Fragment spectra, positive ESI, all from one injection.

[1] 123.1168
++++ [60-100%]	123.1168 [C9H15+ precursor],81.0700 [C6H9+ (loss of C3H6)]
+++ [25-60%]	79.0181
++ [5-25%]	100.0243,95.0855 [C7H11+ (loss of C2H4)],88.0232,72.9374,70.0128,67.0546 [C5H7+ (loss of C4H8)],56.9653
Interpretation: Ion formula C9H15+; adduct and structure open. This scan alone may not settle the call. Observed at 5.6 min.

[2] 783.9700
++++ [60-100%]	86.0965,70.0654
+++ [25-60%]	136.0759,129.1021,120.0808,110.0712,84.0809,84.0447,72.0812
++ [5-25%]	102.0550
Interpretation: Small ions: 136.0759 C8H10NO+, 129.1021 C6H13N2O+, 120.0808 C8H10N+, 110.0712 C5H8N3+, 102.0550 C4H8NO2+, 86.0965 C5H12N+, 84.0809 C5H10N+, 84.0447 C4H6NO+, 72.0812 C4H10N+, 70.0654 C4H8N+. Often a marker: 136.0759 (tyrosine immonium), 120.0808 (phenylalanine immonium), 110.0712 (histidine immonium); isomers are possible. Observed at 4.4 min.

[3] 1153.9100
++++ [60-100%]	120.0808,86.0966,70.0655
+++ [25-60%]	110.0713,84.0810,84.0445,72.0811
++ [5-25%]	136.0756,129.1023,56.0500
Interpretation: Small ions: 136.0756 C8H10NO+, 129.1023 C6H13N2O+, 120.0808 C8H10N+, 110.0713 C5H8N3+, 86.0966 C5H12N+, 84.0810 C5H10N+, 84.0445 C4H6NO+, 72.0811 C4H10N+, 70.0655 C4H8N+, 56.0500 C3H6N+. Often a marker: 120.0808 (phenylalanine immonium), 110.0713 (histidine immonium), 86.0966 (leucine or isoleucine immonium); isomers are possible. Observed at 4.5 min.

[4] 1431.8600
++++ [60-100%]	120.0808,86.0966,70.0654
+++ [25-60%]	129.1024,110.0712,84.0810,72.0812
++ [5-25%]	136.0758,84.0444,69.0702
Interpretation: Small ions: 136.0758 C8H10NO+, 129.1024 C6H13N2O+, 120.0808 C8H10N+, 110.0712 C5H8N3+, 86.0966 C5H12N+, 84.0810 C5H10N+, 84.0444 C4H6NO+, 72.0812 C4H10N+, 70.0654 C4H8N+, 69.0702 C5H9+. Often a marker: 120.0808 (phenylalanine immonium), 110.0712 (histidine immonium), 84.0810 (lysine or pipecolate immonium); isomers are possible. Observed at 4.6 min.

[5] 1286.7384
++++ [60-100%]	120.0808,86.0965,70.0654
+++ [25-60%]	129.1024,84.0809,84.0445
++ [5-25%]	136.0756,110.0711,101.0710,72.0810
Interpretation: Small ions: 136.0756 C8H10NO+, 129.1024 C6H13N2O+, 120.0808 C8H10N+, 110.0711 C5H8N3+, 101.0710 C4H9N2O+, 86.0965 C5H12N+, 84.0809 C5H10N+, 84.0445 C4H6NO+, 72.0810 C4H10N+, 70.0654 C4H8N+. Often a marker: 136.0756 (tyrosine immonium), 120.0808 (phenylalanine immonium), 110.0711 (histidine immonium); isomers are possible. Observed at 4.8 min.

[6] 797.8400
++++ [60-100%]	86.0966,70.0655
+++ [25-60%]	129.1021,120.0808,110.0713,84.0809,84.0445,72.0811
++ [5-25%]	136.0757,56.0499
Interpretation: Small ions: 136.0757 C8H10NO+, 129.1021 C6H13N2O+, 120.0808 C8H10N+, 110.0713 C5H8N3+, 86.0966 C5H12N+, 84.0809 C5H10N+, 84.0445 C4H6NO+, 72.0811 C4H10N+, 70.0655 C4H8N+, 56.0499 C3H6N+. Often a marker: 136.0757 (tyrosine immonium), 120.0808 (phenylalanine immonium), 110.0713 (histidine immonium); isomers are possible. Observed at 4.7 min.

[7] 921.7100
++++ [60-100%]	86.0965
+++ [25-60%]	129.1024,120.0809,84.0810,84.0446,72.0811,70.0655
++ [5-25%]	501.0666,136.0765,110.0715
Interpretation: Small ions: 129.1024 C6H13N2O+, 120.0809 C8H10N+, 110.0715 C5H8N3+, 86.0965 C5H12N+, 84.0810 C5H10N+, 84.0446 C4H6NO+, 72.0811 C4H10N+, 70.0655 C4H8N+. Often a marker: 120.0809 (phenylalanine immonium), 110.0715 (histidine immonium), 86.0965 (leucine or isoleucine immonium); isomers are possible. Observed at 5.2 min.

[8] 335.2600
++++ [60-100%]	335.2587 [C21H35O3+ precursor],95.0855 [C7H11+],93.0701 [C7H9+],81.0701 [C6H9+],67.0545 [C5H7+]
+++ [25-60%]	135.1168 [C10H15+],121.1013 [C9H13+],109.1011 [C8H13+],107.0856 [C8H11+],69.0703 [C5H9+]
Interpretation: Tentatively the lipid MG 18:3 (C21H36O4, [M+H-H2O]+). Observed at 5.1 min.

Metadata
Organism: Mus musculus
Mass spectrometer: Q Exactive
Preparation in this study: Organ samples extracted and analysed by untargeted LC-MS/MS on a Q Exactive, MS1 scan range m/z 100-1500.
Sample metadata: material: lung; sex: female
Data set: ABX 3D Mouse Plates 22-28
